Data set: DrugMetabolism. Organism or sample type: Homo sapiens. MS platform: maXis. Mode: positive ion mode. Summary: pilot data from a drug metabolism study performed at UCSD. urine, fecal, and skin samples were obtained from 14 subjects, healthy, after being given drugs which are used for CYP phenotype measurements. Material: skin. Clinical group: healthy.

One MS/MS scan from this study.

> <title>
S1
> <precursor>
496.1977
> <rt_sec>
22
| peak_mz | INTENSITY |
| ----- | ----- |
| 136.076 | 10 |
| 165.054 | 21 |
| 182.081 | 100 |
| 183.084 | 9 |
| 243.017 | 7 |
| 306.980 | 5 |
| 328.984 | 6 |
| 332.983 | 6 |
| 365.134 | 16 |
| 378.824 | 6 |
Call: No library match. Candidate ion formulas, none certain: C27H30NO8+ 0.24.
